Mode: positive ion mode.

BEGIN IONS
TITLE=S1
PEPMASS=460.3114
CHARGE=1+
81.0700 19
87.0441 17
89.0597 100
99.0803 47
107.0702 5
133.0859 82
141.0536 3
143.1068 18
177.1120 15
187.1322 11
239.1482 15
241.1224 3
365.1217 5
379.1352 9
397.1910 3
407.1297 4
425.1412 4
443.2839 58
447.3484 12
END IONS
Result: Low-mass fragments fit 143.1068 C8H15O2+, 133.0859 C6H13O3+, 99.0803 C6H11O+, 89.0597 C4H9O2+, 87.0441 C4H7O2+, 81.0700 C6H9+. No confident formula. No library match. It comes off at 4.9 min.

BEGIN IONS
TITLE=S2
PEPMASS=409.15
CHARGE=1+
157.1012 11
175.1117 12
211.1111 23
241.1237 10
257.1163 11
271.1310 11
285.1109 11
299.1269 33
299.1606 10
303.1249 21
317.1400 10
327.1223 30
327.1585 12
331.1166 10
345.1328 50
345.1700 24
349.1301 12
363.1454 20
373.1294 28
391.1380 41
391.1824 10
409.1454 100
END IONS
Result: Low-mass fragments fit 157.1012 C12H13+. No confident formula. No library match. It comes off at 4.9 min.

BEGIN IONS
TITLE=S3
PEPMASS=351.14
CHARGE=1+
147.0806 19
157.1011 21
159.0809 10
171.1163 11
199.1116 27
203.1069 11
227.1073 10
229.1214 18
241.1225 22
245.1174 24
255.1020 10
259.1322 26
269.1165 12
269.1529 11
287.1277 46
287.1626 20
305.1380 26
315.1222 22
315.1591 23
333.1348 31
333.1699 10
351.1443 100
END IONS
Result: Likely calcium adduct ion: CaC18H28O2Cl+. Confidence 0.57. It comes off at 5.1 min.

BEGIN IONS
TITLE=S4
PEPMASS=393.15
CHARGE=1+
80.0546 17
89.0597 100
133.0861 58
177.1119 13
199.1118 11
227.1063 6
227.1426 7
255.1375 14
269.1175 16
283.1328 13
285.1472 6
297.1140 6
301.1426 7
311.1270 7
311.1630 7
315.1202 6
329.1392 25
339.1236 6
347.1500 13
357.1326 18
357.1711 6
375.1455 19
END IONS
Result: Likely calcium adduct ion: CaC15H31NO6S+. Confidence 0.64. It comes off at 5.2 min.

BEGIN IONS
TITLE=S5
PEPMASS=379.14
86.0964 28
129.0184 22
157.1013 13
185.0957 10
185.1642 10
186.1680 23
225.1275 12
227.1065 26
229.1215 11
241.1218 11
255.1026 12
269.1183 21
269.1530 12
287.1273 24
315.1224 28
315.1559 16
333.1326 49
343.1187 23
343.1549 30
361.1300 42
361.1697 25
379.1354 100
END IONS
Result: Low-mass fragments fit 157.1013 C12H13+, 129.0184 C5H5O4+, 86.0964 C5H12N+. No confident formula. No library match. It comes off at 4.8 min.

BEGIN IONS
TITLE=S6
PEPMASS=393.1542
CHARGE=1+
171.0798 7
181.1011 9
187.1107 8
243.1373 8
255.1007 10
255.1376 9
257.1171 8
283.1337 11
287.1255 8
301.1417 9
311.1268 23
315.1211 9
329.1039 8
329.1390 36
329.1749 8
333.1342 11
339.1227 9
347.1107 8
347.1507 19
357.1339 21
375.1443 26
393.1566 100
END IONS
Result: No confident formula. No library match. It comes off at 5.0 min.

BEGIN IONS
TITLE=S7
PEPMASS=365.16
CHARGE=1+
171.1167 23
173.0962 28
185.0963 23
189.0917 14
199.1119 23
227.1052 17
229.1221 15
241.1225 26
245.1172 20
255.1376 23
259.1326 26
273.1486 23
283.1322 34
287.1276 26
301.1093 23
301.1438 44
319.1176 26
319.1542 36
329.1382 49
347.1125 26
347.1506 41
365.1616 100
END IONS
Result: Low-mass fragments fit 171.1167 C13H15+. No confident formula. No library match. It comes off at 5.1 min.

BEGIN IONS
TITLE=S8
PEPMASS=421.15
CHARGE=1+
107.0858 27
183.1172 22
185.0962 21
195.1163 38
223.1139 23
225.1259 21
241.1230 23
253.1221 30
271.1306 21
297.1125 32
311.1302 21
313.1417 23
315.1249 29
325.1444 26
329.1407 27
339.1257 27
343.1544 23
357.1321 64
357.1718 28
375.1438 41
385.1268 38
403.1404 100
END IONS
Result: Low-mass fragments fit 107.0858 C8H11+. No confident formula. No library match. It comes off at 5.0 min.

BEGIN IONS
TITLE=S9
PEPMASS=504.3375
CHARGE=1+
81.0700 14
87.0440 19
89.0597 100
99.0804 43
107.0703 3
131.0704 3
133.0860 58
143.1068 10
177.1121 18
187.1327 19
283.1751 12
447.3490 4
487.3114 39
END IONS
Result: Low-mass fragments fit 143.1068 C8H15O2+, 133.0860 C6H13O3+, 99.0804 C6H11O+, 89.0597 C4H9O2+, 87.0440 C4H7O2+, 81.0700 C6H9+. No confident formula. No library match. It comes off at 5.1 min.

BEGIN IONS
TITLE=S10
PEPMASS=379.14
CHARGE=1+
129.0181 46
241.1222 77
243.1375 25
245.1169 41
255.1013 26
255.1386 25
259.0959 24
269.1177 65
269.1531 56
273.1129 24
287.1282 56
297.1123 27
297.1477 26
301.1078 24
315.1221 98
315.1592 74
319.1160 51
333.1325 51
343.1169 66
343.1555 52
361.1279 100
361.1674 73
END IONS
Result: No confident formula. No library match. It comes off at 5.0 min.

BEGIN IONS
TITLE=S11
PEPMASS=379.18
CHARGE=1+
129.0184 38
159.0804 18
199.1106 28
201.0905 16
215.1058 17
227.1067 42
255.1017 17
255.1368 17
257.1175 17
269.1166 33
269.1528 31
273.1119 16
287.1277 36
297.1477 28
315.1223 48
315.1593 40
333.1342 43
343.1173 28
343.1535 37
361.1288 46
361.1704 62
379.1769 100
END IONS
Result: Low-mass fragments fit 129.0184 C5H5O4+. No confident formula. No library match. It comes off at 5.1 min.

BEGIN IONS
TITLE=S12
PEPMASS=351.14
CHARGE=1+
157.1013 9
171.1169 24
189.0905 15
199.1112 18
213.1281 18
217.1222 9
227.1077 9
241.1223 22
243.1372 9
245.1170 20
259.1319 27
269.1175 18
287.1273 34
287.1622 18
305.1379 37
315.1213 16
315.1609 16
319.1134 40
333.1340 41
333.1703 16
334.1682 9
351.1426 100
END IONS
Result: Low-mass fragments fit 171.1169 C13H15+, 157.1013 C12H13+. No confident formula. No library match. It comes off at 5.2 min.

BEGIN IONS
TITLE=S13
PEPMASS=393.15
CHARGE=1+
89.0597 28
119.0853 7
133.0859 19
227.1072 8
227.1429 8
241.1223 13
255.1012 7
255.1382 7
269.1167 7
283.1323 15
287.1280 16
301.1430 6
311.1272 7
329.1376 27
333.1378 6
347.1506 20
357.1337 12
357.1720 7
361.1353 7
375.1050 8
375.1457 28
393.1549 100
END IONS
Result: Likely calcium adduct ion: CaC15H31NO6S+. Confidence 0.64. It comes off at 5.1 min.

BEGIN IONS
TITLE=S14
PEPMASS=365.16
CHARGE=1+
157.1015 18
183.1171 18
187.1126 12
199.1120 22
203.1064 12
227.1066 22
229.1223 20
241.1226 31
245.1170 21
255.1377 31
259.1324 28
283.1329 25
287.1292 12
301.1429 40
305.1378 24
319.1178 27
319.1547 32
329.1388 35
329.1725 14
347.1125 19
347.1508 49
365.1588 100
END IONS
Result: Low-mass fragments fit 157.1015 C12H13+. No confident formula. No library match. It comes off at 5.2 min.

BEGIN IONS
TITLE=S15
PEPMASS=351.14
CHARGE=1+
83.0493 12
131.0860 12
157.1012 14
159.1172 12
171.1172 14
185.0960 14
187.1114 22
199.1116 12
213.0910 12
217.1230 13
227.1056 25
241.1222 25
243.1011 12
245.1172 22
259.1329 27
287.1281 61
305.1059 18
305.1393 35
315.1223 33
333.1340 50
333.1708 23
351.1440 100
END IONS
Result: Low-mass fragments fit 171.1172 C13H15+, 159.1172 C12H15+, 157.1012 C12H13+, 131.0860 C10H11+, 83.0493 C5H7O+. No confident formula. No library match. It comes off at 4.8 min.

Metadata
Source given for the study: environmental samples
Mass spectrometer: Q Exactive
Preparation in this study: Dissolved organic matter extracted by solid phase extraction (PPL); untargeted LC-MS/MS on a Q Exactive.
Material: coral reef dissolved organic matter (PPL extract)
Setting: coral reef incubation experiment
Extract: solid phase extraction PPL
Dataset: Coral reef DOM - REACTOME Hawaii 2017
